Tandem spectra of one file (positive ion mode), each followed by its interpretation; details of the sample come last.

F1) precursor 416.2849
strong (>30%): 89.0602 [C4H9O2+] 133.0859 [C6H13O3+] 177.1120 [C8H17O4+] 371.2271 [C16H35O9+ loss of C2H7N]
medium (5-30%): 134.0893 221.1380 [C10H21O5+ loss of C8H21NO4] 283.1747 [C12H27O7+ loss of C6H15NO2] 372.2306 416.2853 [C18H42NO9+ (precursor)]
weak (<5%): 87.0445 90.0635 131.0703 178.1154 327.2010
Which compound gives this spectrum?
Likely formula C18H38O9 ([M+NH4]+, ion C18H42NO9+). Elutes at 2.0 min.
Structure candidates for C18H38O9 [M+NH4]+, most likely first: 3,6,9,12,15,18,21,24-octaoxahexacosan-1-ol, CCOCCOCCOCCOCCOCCOCCOCCOCCO, p=41%; something else, p=59%

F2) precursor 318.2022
strong (>30%): 116.0708 [C5H10NO2+] 200.1028 [C8H14N3O3+ loss of C6H14O2]
medium (5-30%): 85.0402 [C3H5N2O+] 86.0970 [C5H12N+] 113.0712 [C5H9N2O+] 137.0708 [C7H9N2O+ loss of C7H19NO4] 159.0763 [C6H11N2O3+ loss of C8H17NO2] 173.1284 [C8H17N2O2+ loss of C6H11NO3] 182.0923 201.1058 261.1304 282.1808 [C14H24N3O3+ loss of 2 H2O] 300.1913 [C14H26N3O4+ loss of H2O] 318.2019 [C14H28N3O5+ (precursor)]
What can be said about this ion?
Ion formula probably C14H28N3O5+. Elutes at 1.7 min.

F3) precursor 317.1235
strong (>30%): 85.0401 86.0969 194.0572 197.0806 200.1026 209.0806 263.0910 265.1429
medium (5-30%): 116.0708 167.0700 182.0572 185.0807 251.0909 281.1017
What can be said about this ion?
Precursor loses 2 H2O to 281.1017, 3 H2O to 263.0910, C5H8O4 to 185.0807. By mass alone: 116.0708 C5H10NO2+, 86.0969 C5H12N+, 85.0401 C3H5N2O+. Possible markers: 86.0969 (leucine or isoleucine immonium). Elutes at 1.9 min.

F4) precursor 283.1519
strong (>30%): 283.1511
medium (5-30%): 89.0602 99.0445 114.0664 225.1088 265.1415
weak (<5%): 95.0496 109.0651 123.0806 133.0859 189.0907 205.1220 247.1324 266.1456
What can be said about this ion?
Precursor loses H2O to 265.1415. By mass alone: 99.0445 C5H7O2+, 89.0602 C4H9O2+. Possible markers: 89.0602 (polyethylene glycol unit). Elutes at 2.0 min.

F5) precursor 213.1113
strong (>30%): 107.0494 [C7H7O+ loss of C4H10O3] 163.0752 [C10H11O2+ loss of CH6O2] 167.0701 [C9H11O3+ loss of C2H6O]
medium (5-30%): 135.0804 [C9H11O+ loss of C2H6O3] 168.0735 195.1012 [C11H15O3+ loss of H2O] 213.1105 [C11H17O4+ (precursor)]
weak (<5%): 95.0496 99.0444 108.0527 130.1227 155.0703 [C8H11O3+ loss of C3H6O] 164.0786 196.1051
Best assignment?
[M+H]+ of C11H16O4; best candidate, uncertain: 4-(3-hydroxypropyl)-2,6-dimethoxyphenol, COc1cc(CCCO)cc(OC)c1O. Elutes at 1.8 min.
Structure candidates for C11H16O4 [M+H]+, most likely first: 4-(3-hydroxypropyl)-2,6-dimethoxyphenol, COc1cc(CCCO)cc(OC)c1O, p=67%; something else, p=33%

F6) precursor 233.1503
strong (>30%): 85.0402 [C3H5N2O+ loss of C7H16O3] 140.1069 [C8H14NO+ loss of C2H7NO3] 158.1176 [C8H16NO2+ loss of C2H5NO2] 233.1495 [C10H21N2O4+ (precursor)]
medium (5-30%): 81.0704 [C6H9+ loss of C4H12N2O4] 87.0447 95.0496 [C6H7O+ loss of C4H14N2O3] 95.0860 [C7H11+ loss of C3H10N2O4] 98.0241 [C4H4NO2+ loss of C6H17NO2] 115.0504 [C4H7N2O2+ loss of C6H14O2] 123.0807 141.0910 [C8H13O2+ loss of C2H8N2O2] 142.1228 [C8H16NO+ loss of C2H5NO3] 159.0310
Which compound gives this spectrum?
Ion formula probably C10H21N2O4+. A better scan would help confirm this. Elutes at 1.5 min.

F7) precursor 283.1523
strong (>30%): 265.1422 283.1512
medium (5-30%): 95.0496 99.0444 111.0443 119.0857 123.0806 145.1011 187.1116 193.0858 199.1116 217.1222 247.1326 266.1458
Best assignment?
Precursor loses H2O to 265.1422. By mass alone: 145.1011 C11H13+, 119.0857 C9H11+, 99.0444 C5H7O2+. Elutes at 2.2 min.

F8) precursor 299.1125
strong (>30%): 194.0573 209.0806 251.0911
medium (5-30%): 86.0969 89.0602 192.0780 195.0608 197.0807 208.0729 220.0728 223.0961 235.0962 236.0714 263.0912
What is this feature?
Precursor loses 2 H2O to 263.0912, CH2O2 + H2O to 235.0962. By mass alone: 89.0602 C4H9O2+, 86.0969 C5H12N+. Possible markers: 89.0602 (polyethylene glycol unit). Elutes at 1.9 min.

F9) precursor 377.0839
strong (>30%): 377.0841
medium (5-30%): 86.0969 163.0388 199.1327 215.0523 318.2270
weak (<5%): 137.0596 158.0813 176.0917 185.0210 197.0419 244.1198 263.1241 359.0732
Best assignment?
Precursor loses H2O to 359.0732. By mass alone: 158.0813 C7H12NO3+, 86.0969 C5H12N+. Possible markers: 86.0969 (leucine or isoleucine immonium). Elutes at 1.8 min.

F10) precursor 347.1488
strong (>30%): 211.0751 [C14H11O2+ loss of C5H12O4]
medium (5-30%): 185.0807 [C9H13O4+ loss of C10H10O2] 212.0783 225.0907 [C15H13O2+ loss of C4H10O4] 251.1063 [C17H15O2+ loss of C2H8O4] 253.0856 [C16H13O3+ loss of C3H10O3] 257.0957 [C19H13O+ loss of H10O5] 269.1169 [C17H17O3+ loss of C2H6O3] 275.1063 [C19H15O2+ loss of H8O4] 293.1164 [C19H17O3+ loss of 3 H2O] 311.1272 [C19H19O4+ loss of 2 H2O]
weak (<5%): 187.1076 233.0956 249.0907
Best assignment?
[M+H]+ of C19H22O6; a weak lead is Oc1ccc2cc1-c1cc(ccc1O)CC(O)C(O)CC(O)C(O)C2 or something close to it. Elutes at 2.0 min.
Structure candidates for C19H22O6 [M+H]+, most likely first: Oc1ccc2cc1-c1cc(ccc1O)CC(O)C(O)CC(O)C(O)C2, p=35%; Oc1ccc2cc1-c1cc(ccc1O)CC(O)C(O)C(O)CC(O)C2, p=11%; something else, p=54%

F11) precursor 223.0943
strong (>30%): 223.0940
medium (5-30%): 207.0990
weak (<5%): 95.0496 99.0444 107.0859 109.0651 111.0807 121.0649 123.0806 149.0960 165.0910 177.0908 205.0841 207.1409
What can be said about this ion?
Precursor loses H2O to 205.0841. By mass alone: 111.0807 C7H11O+, 109.0651 C7H9O+, 107.0859 C8H11+, 99.0444 C5H7O2+, 95.0496 C6H7O+. Elutes at 1.5 min.

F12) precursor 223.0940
strong (>30%): 223.0939 [C10H16NaO4+ (precursor)]
medium (5-30%): 99.0444 [C5H7O2+ loss of C5H9NaO2] 149.0960 [C10H13O+ loss of H3NaO3] 165.0907 [C10H13O2+ loss of H3NaO2]
weak (<5%): 93.0703 [C7H9+ loss of C3H7NaO4] 95.0496 [C6H7O+ loss of C4H9NaO3] 107.0858 [C8H11+ loss of C2H5NaO4] 109.0650 [C7H9O+ loss of C3H7NaO3] 119.0855 [C9H11+ loss of CH5NaO4] 121.0648 [C8H9O+ loss of C2H7NaO3] 123.0806 161.0961 207.1036 207.1376
What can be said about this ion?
Likely formula C10H16O4 ([M+Na]+, ion C10H16NaO4+). Elutes at 1.7 min.

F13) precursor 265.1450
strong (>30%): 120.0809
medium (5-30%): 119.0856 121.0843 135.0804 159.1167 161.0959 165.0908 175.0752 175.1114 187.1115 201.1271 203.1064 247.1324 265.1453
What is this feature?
Ranked ion formulas (unconfirmed): C16H17N4+ 0.16. By mass alone: 159.1167 C12H15+, 120.0809 C8H10N+, 119.0856 C9H11+. Possible markers: 120.0809 (phenylalanine immonium). Elutes at 1.6 min.

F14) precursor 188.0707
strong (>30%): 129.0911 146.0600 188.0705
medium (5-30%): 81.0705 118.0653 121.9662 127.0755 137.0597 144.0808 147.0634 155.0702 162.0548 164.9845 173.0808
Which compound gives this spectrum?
The ion is C11H10NO2+. Elutes at 1.5 min.

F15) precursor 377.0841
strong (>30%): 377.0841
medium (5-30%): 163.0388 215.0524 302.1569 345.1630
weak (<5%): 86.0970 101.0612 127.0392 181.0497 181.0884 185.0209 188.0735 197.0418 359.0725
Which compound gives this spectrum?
Precursor loses H2O to 359.0725. By mass alone: 127.0392 C6H7O3+, 86.0970 C5H12N+. Possible markers: 86.0970 (leucine or isoleucine immonium). Elutes at 1.7 min.

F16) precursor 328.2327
strong (>30%): 89.0602 [C4H9O2+] 133.0859 [C6H13O3+ loss of C8H21NO4] 283.1748 [C12H27O7+ loss of C2H7N]
medium (5-30%): 134.0893 177.1120 [C8H17O4+ loss of C6H17NO3] 284.1781 328.2324 [C14H34NO7+ (precursor)]
weak (<5%): 90.0635 151.0962 178.1153 195.1225 [C8H19O5+ loss of C6H15NO2] 221.1378 239.1483 [C10H23O6+ loss of C4H11NO] 285.1803
What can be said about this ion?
[M+NH4]+ of C14H30O7; best candidate, uncertain: CCOCCOCCOCCOCCOCCOCCO. Elutes at 1.5 min.
Structure candidates for C14H30O7 [M+NH4]+, most likely first: CCOCCOCCOCCOCCOCCOCCO, p=62%; something else, p=38%

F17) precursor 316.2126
strong (>30%): 216.1229 [C10H18NO4+ loss of C6H12O] 316.2116 [C16H30NO5+ (precursor)]
medium (5-30%): 84.0813 [C5H10N+] 85.0653 [C5H9O+] 86.0969 [C5H12N+] 87.0446 [C4H7O2+] 99.0444 [C5H7O2+] 116.0706 [C5H10NO2+] 129.1023 139.0389 [C7H7O3+ loss of C9H23NO2] 143.1177 159.0651 [C7H11O4+ loss of C9H19NO] 176.0914 [C7H14NO4+ loss of C9H16O] 217.1262
Best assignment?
Likely formula C16H29NO5 ([M+H]+, ion C16H30NO5+). Elutes at 1.5 min.

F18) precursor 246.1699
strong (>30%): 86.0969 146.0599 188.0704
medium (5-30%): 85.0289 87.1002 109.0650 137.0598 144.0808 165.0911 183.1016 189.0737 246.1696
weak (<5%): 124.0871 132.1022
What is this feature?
Ion formula probably C12H24NO4+. Much of the strong signal is not assigned to this ion. Elutes at 1.5 min.

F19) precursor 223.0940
strong (>30%): 136.1120 223.0938 [C10H16NaO4+ (precursor)]
medium (5-30%): 85.0653 [C5H9O+ loss of C5H7NaO3] 87.0445 [C4H7O2+ loss of C6H9NaO2] 95.0495 [C6H7O+ loss of C4H9NaO3] 99.0444 [C5H7O2+ loss of C5H9NaO2] 107.0858 [C8H11+ loss of C2H5NaO4] 109.0651 [C7H9O+ loss of C3H7NaO3] 111.0807 [C7H11O+ loss of C3H5NaO3] 123.0805 139.0753 [C8H11O2+ loss of C2H5NaO2] 149.0959 [C10H13O+ loss of H3NaO3] 165.0908 [C10H13O2+ loss of H3NaO2] 207.1376
What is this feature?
Ion formula probably C10H16NaO4+. Elutes at 1.7 min.

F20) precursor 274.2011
strong (>30%): 95.0496 [C6H7O+ loss of C8H21NO3] 99.0444 [C5H7O2+ loss of C9H21NO2] 153.0909 211.1327 [C12H19O3+ loss of C2H9NO]
medium (5-30%): 109.0651 [C7H9O+ loss of C7H19NO3] 135.0806 [C9H11O+ loss of C5H17NO3] 151.1117 154.0944 169.1221 [C10H17O2+ loss of C4H11NO2] 210.1486 [C12H20NO2+ loss of C2H8O2] 212.1367 228.1591 [C12H22NO3+ loss of C2H6O] 229.1465 274.2017 [C14H28NO4+ (precursor)]
Best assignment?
Ion formula probably C14H28NO4+. Elutes at 1.9 min.

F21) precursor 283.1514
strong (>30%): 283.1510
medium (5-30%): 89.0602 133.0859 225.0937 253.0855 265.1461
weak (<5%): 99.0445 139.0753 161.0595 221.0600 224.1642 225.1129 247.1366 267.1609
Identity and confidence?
Ion formula probably C13H24NaO5+. Elutes at 1.7 min.

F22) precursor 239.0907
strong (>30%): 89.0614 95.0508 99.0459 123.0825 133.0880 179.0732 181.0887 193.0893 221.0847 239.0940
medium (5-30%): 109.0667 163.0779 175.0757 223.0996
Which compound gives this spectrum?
Precursor loses CH2O2 + H2O to 175.0757. Elutes at 1.5 min.

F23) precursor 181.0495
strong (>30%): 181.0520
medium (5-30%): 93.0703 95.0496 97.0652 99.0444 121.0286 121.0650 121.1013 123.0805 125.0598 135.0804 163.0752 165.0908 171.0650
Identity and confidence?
Precursor loses C2H4O2 to 121.0286, C3H2O3 to 95.0496. By mass alone: 125.0598 C7H9O2+, 121.0650 C8H9O+, 99.0444 C5H7O2+, 97.0652 C6H9O+, 95.0496 C6H7O+, 93.0703 C7H9+. Elutes at 2.1 min.

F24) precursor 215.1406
strong (>30%): 155.1065 [C9H15O2+ loss of CH4N2O] 215.1390 [C10H19N2O3+ (precursor)]
medium (5-30%): 85.0402 [C3H5N2O+ loss of C7H14O2] 95.0859 [C7H11+ loss of C3H8N2O3] 97.1016 [C7H13+ loss of C3H6N2O3] 109.1014 [C8H13+ loss of C2H6N2O3] 114.0915 [C6H12NO+ loss of C4H7NO2] 154.1226 [C9H16NO+ loss of CH3NO2] 156.1100
weak (<5%): 83.0860 [C6H11+ loss of C4H8N2O3] 99.0445 [C5H7O2+ loss of C5H12N2O] 125.0961 [C8H13O+ loss of C2H6N2O2] 126.1278 [C8H16N+ loss of C2H3NO3] 137.0960 [C9H13O+ loss of CH6N2O2]
What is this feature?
Ion formula probably C10H19N2O3+. Elutes at 2.2 min.

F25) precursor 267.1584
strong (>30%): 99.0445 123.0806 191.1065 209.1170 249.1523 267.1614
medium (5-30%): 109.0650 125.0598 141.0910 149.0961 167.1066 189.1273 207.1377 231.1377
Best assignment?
Precursor loses 2 H2O to 231.1377, C2H4O2 to 207.1377. By mass alone: 149.0961 C10H13O+, 141.0910 C8H13O2+, 125.0598 C7H9O2+, 109.0650 C7H9O+, 99.0445 C5H7O2+. Elutes at 2.0 min.

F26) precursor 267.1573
strong (>30%): 267.1607 [C15H23O4+ (precursor)]
medium (5-30%): 99.0444 [C5H7O2+ loss of C10H16O2] 109.0650 [C7H9O+ loss of C8H14O3] 123.0806 149.0960 [C10H13O+ loss of C5H10O3] 167.1065 [C10H15O2+ loss of C5H8O2] 173.0959 [C12H13O+ loss of C3H10O3] 178.0623 [C10H10O3+•] 183.1014 [C10H15O3+ loss of C5H8O] 191.1064 [C12H15O2+ loss of C3H8O2] 209.1161 231.1375 [C15H19O2+ loss of 2 H2O] 249.1155 249.1518
Identity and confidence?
Likely formula C15H22O4 ([M+H]+, ion C15H23O4+). A better scan would help confirm this. Elutes at 2.1 min.

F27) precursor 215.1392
strong (>30%): 155.1065 [C9H15O2+ loss of CH4N2O] 198.1487 215.1389 [C10H19N2O3+ (precursor)]
medium (5-30%): 85.0402 [C3H5N2O+ loss of C7H14O2] 86.0605 [C4H8NO+ loss of C6H11NO2] 87.0446 [C4H7O2+ loss of C6H12N2O] 95.0859 [C7H11+ loss of C3H8N2O3] 109.1015 [C8H13+ loss of C2H6N2O3] 130.1227 [C7H16NO+ loss of C3H3NO2] 154.1226 [C9H16NO+ loss of CH3NO2] 156.1100
weak (<5%): 93.0703 99.0444 137.0961
Identity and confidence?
[M+H]+ of C10H18N2O3; a weak lead is Dethiobiotin, CC1NC(=O)NC1CCCCCC(=O)O or something close to it. Elutes at 2.0 min.
Structure candidates for C10H18N2O3 [M+H]+, most likely first: Dethiobiotin, CC1NC(=O)NC1CCCCCC(=O)O, p=31%; something else, p=69%

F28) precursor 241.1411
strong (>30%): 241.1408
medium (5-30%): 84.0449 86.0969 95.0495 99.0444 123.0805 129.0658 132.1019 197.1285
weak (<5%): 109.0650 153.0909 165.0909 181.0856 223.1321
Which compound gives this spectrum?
By mass alone: 132.1019 C6H14NO2+, 86.0969 C5H12N+. Possible markers: 86.0969 (leucine or isoleucine immonium). Elutes at 1.9 min.

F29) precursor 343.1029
strong (>30%): 89.0602 [C4H9O2+] 181.0494 [C9H9O4+ loss of C6H10O5]
medium (5-30%): 81.0341 [C5H5O+] 133.0860 [C6H13O3+] 140.0467 155.0702 [C8H11O3+ loss of C7H8O6] 177.1122 182.0528 325.0922 [C15H17O8+ loss of H2O] 327.2010
weak (<5%): 85.0289 99.0445 109.0288 199.0600
What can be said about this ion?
[M+H-H2O]+ of C15H20O10; a weak lead is COc1cc(C(=O)OCC2OC(O)C(O)C(O)C2O)cc(OC)c1O or something close to it. Elutes at 2.1 min.
Structure candidates for C15H20O10 [M+H-H2O]+, most likely first: COc1cc(C(=O)OCC2OC(O)C(O)C(O)C2O)cc(OC)c1O, p=38%; Benzoic acid + 1O, 2MeO, O-Hex, COc1cc(C(=O)OC2OC(CO)C(O)C(O)C2O)cc(OC)c1O, p=9%; something else, p=53%

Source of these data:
Organism: Homo sapiens
Acquired on: Q Exactive
Sample: material: skin swab
Title: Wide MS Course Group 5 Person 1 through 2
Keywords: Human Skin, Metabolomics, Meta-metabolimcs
